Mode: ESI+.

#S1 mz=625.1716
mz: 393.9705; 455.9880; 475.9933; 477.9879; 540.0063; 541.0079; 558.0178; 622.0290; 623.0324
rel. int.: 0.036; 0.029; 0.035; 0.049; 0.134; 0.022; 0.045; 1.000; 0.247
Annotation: The ion is C28H33O16+. Much of the strong signal is not assigned to this ion. It comes off at 5.5 min.

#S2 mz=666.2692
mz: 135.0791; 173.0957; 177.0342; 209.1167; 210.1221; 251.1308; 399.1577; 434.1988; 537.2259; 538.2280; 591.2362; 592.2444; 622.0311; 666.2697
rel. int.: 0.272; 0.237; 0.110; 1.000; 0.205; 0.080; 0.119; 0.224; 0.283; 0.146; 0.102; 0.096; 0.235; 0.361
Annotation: Losses from the precursor: C2H5NO2 to 591.2362, C5H7NO3 to 537.2259. Formula: undetermined. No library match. It comes off at 4.5 min.

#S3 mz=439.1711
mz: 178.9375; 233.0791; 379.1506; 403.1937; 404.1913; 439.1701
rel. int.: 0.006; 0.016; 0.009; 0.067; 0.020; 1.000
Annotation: Losses from the precursor: HCl to 403.1937, C2H4O2 to 379.1506. Formula: undetermined. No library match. It comes off at 4.2 min.

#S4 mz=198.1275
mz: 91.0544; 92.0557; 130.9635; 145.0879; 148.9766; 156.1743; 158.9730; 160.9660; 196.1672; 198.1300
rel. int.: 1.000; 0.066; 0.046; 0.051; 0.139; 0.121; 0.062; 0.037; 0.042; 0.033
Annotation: Small ions: 91.0544 C7H7+. Candidate ion formulas, none certain: C14H16N+ 0.93. The first would be C14H15N as [M+H]+. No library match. It comes off at 13.1 min.

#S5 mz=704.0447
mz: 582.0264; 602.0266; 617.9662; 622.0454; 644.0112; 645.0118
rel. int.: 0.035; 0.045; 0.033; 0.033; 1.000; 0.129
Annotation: Formula: undetermined. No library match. It comes off at 13.9 min.

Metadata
Organism or sample type: Homo sapiens
MS platform: maXis
Preparation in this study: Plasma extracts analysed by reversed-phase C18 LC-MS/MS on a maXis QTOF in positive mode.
Run details: material: blood plasma; method: C18 reversed phase, positive mode, maXis QTOF
Project: ONR - Human-Plasma - QTOF
